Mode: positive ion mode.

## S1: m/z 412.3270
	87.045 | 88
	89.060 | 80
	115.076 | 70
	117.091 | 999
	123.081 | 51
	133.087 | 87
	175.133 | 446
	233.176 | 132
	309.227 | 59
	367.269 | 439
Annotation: Mass differences fit C2H7N to 367.269. Ion formula probably C20H46NO7+. It comes off at 374 s.
Structure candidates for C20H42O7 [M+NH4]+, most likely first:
CCOCC(C)OCC(C)OCC(C)OCC(C)OCC(C)OCC(C)O, p=0.32
CCOC(C)COC(C)COC(C)COC(C)COC(C)COC(C)CO, p=0.15
not listed, p=0.53

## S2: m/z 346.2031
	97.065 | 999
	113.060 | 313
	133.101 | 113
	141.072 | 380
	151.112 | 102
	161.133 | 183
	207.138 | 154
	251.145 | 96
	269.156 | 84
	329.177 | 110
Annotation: Mass differences fit NH3 to 329.177. Small ions: 161.133 C12H17+, 113.060 C6H9O2+, 97.065 C6H9O+. Formula: undetermined. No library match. It comes off at 389 s.

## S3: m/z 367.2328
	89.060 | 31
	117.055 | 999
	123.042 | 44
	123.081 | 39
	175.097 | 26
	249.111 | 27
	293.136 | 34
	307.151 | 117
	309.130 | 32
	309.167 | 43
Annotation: Ion formula probably C17H35O8+. It comes off at 351 s.

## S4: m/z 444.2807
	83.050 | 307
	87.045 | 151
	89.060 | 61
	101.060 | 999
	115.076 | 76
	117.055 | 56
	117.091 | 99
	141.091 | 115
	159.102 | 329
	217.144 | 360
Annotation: C19H42NO10+; most likely C19H38O10 as [M+NH4]+. No structure assigned. It comes off at 355 s.

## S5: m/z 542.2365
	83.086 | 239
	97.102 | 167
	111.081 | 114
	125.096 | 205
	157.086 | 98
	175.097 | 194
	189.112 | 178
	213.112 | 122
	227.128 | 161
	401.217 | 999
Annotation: Small ions: 125.096 C8H13O+, 97.102 C7H13+, 83.086 C6H11+. Tentative formulas, best first: C22H41NO12P+, score 0.35. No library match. It comes off at 352 s.

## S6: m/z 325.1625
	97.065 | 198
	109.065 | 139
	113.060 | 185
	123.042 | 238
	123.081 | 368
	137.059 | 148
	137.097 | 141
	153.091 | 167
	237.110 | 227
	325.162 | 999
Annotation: Ion formula probably C15H26NaO6+. It comes off at 392 s.

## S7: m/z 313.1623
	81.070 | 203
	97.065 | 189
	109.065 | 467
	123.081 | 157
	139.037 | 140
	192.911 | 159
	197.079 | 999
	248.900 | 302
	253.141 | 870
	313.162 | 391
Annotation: Mass differences fit C2H4O2 to 253.141. C14H26NaO6+; most likely C14H26O6 as [M+Na]+. No structure assigned. It comes off at 373 s.

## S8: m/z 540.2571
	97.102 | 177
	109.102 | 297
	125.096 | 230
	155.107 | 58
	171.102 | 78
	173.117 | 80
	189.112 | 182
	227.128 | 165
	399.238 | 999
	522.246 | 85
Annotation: Small ions: 125.096 C8H13O+, 109.102 C8H13+, 97.102 C7H13+. Tentative formulas, best first: C28H39NNaO8+, score 0.58; C30H38NO8+, score 0.31. If right, neutral C28H39NO8, [M+Na]+. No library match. It comes off at 396 s.

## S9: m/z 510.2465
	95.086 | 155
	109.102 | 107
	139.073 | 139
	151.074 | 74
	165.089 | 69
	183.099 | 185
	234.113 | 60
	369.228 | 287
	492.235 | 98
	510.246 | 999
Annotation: Small ions: 109.102 C8H13+, 95.086 C7H11+. Tentative formulas, best first: C27H37NNaO7+, score 0.81. If right, neutral C27H37NO7, [M+Na]+. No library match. It comes off at 393 s.

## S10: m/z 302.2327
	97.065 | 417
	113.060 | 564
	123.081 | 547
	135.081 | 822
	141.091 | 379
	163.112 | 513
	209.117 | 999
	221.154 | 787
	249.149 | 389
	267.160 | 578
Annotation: Ion formula probably C16H32NO4+. It comes off at 364 s.

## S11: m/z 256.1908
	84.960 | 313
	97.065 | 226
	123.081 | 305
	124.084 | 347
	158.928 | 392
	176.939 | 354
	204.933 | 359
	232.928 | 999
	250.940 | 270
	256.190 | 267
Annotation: C14H26NO3+; most likely C14H22O3 as [M+NH4]+. No structure assigned. Some main peaks are unassigned, so the spectrum may be mixed. It comes off at 382 s.

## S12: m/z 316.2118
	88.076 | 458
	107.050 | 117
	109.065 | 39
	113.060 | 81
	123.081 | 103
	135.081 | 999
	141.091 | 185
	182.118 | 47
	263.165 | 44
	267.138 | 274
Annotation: Ion formula probably C16H30NO5+. It comes off at 367 s.

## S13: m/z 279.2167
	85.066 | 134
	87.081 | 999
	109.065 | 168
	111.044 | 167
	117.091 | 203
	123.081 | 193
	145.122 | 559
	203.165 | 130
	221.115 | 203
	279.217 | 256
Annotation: C14H31O5+; most likely C14H30O5 as [M+H]+. No structure assigned. It comes off at 380 s.
Structure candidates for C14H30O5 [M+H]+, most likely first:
CCOCC(C)OCC(C)OCC(C)OCC(C)O, p=0.37
2-[2-[2-(2-ethoxypropoxy)propoxy]propoxy]propan-1-ol, CCOC(C)COC(C)COC(C)COC(C)CO, p=0.11
not listed, p=0.52

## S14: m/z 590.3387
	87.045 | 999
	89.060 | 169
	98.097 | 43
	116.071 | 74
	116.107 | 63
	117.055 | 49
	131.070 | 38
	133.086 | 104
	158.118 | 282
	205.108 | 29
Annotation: Ion formula probably C25H52NO14+. Class: Carboxylic acids and derivatives. It comes off at 351 s.

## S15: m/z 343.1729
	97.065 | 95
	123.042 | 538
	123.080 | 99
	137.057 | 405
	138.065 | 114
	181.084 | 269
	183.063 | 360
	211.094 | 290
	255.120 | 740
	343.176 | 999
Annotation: Small ions: 97.065 C6H9O+. Tentative formulas, best first: C15H28NaO7+, score 0.26. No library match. It comes off at 398 s.

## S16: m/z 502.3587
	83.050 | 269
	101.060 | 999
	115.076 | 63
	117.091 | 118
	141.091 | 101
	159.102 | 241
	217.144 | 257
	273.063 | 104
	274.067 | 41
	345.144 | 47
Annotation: Ion formula probably C23H52NO10+. It comes off at 395 s.

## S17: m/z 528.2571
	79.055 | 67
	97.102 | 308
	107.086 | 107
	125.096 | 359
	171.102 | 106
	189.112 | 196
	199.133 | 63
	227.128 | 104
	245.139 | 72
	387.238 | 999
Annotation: Mass differences fit C2H8NO4P to 387.238. Small ions: 125.096 C8H13O+, 107.086 C8H11+, 97.102 C7H13+. Tentative formulas, best first: C22H43NO11P+, score 0.44; C29H38NO8+, score 0.09; C27H39NNaO8+, score 0.08. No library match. It comes off at 355 s.

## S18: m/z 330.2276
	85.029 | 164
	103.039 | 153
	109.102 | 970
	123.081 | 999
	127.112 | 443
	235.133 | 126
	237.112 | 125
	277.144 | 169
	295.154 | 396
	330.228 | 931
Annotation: Ion formula probably C17H32NO5+. It comes off at 352 s.

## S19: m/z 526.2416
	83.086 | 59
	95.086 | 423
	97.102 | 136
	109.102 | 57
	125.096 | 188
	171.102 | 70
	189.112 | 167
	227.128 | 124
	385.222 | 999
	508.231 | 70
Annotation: Small ions: 125.096 C8H13O+, 97.102 C7H13+, 95.086 C7H11+. Tentative formulas, best first: C22H41NO11P+, score 0.54; C29H36NO8+, score 0.32; C27H37NNaO8+, score 0.12. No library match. It comes off at 366 s.

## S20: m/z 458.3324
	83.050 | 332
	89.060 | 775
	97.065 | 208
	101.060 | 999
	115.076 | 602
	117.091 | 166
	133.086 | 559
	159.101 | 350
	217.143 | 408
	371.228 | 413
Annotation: Ion formula probably C21H48NO9+. This spectrum alone may not be enough to confirm it. It comes off at 399 s.

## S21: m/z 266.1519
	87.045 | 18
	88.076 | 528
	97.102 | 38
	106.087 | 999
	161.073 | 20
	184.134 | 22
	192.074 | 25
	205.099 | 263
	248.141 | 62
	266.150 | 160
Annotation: Small ions: 106.087 C4H12NO2+, 88.076 C4H10NO+. Tentative formulas, best first: C11H25NO4P+, score 0.13. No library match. It comes off at 374 s.

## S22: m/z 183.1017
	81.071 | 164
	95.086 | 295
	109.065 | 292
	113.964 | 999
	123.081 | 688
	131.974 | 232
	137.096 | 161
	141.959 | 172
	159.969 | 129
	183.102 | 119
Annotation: Mass differences fit CH2O2 to 137.096. C10H15O3+; most likely C10H14O3 as [M+H]+. No structure assigned. It comes off at 363 s.

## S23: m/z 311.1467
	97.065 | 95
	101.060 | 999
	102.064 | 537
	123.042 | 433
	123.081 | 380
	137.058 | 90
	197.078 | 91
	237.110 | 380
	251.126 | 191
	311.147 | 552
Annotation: Mass differences fit C2H4O2 to 251.126. Ion formula probably C14H24NaO6+. This spectrum alone may not be enough to confirm it. It comes off at 369 s.

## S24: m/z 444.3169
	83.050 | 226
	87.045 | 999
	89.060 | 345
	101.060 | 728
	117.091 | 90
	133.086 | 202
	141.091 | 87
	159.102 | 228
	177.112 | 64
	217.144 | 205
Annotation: Ion formula probably C20H46NO9+. A better scan would help confirm this. It comes off at 354 s.

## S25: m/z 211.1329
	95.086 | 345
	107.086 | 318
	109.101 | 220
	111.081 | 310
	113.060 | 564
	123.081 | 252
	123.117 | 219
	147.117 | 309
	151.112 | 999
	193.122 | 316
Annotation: Mass differences fit H2O to 193.122, C2H4O2 to 151.112, CH2O2 + H2O to 147.117. Small ions: 151.112 C10H15O+, 113.060 C6H9O2+, 95.086 C7H11+. Formula: undetermined. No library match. It comes off at 377 s.

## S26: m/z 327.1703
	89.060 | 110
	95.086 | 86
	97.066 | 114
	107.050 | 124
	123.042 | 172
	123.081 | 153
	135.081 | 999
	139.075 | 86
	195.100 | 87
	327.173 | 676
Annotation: Small ions: 135.081 C9H11O+, 107.050 C7H7O+, 97.066 C6H9O+. Tentative formulas, best first: C19H23N2O3+, score 0.42. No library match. It comes off at 397 s.

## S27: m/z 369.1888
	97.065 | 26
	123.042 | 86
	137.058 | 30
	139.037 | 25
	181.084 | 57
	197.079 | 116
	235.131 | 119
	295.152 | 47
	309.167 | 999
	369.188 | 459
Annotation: C17H30NaO7+; most likely C17H30O7 as [M+Na]+. No structure assigned. It comes off at 382 s.

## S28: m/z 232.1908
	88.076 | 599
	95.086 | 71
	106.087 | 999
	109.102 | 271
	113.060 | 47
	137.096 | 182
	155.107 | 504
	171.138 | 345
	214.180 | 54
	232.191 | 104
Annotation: [M+H]+ of C12H25NO3; best candidate, uncertain: N,N-bis(2-hydroxyethyl)octanamide, CCCCCCCC(=O)N(CCO)CCO. It comes off at 385 s.
Structure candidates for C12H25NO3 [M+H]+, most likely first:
N,N-bis(2-hydroxyethyl)octanamide, CCCCCCCC(=O)N(CCO)CCO, p=0.59
not listed, p=0.41

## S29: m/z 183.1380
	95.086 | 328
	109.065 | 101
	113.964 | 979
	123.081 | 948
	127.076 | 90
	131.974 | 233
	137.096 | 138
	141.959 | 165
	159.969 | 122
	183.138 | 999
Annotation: Mass differences fit C2H6O to 137.096. C11H19O2+; most likely C11H18O2 as [M+H]+. No structure assigned. It comes off at 386 s.

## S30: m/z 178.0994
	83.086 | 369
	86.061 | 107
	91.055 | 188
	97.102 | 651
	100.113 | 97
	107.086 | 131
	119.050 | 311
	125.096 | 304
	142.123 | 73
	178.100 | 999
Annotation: Mass differences fit HCl to 142.123. [M+H]+ of C8H16ClNO; best candidate, uncertain: 8-chlorooctanamide, NC(=O)CCCCCCCCl. It comes off at 396 s.
Structure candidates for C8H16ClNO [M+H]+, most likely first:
8-chlorooctanamide, NC(=O)CCCCCCCCl, p=0.62
not listed, p=0.38

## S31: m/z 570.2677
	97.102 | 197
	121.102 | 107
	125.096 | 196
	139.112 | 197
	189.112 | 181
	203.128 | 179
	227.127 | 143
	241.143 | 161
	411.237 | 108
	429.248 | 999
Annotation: Mass differences fit C2H8NO4P to 429.248. Small ions: 139.112 C9H15O+, 125.096 C8H13O+, 97.102 C7H13+. Tentative formulas, best first: C29H41NNaO9+, score 0.15. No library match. It comes off at 400 s.

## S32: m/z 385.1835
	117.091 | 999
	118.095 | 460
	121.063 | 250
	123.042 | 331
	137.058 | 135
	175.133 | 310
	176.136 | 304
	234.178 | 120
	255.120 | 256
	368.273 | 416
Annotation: Small ions: 117.091 C6H13O2+. Formula: undetermined. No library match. It comes off at 378 s.

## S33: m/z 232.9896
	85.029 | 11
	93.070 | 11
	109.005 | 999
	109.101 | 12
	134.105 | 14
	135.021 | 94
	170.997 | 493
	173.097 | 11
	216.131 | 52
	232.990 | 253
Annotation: Ion formula probably C6H12Cl2O3P+. It comes off at 356 s.
Structure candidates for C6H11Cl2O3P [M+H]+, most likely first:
1-chloro-2-[2-chloroethoxy(ethenyl)phosphoryl]oxyethane, C=CP(=O)(OCCCl)OCCCl, p=0.44
not listed, p=0.56

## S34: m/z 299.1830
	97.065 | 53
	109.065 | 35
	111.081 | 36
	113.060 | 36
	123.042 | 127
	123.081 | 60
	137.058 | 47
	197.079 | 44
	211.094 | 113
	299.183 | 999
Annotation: Small ions: 97.065 C6H9O+. Formula: undetermined. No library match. It comes off at 391 s.

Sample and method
Mass spectrometer: Q Exactive
Run type: blank
Dataset: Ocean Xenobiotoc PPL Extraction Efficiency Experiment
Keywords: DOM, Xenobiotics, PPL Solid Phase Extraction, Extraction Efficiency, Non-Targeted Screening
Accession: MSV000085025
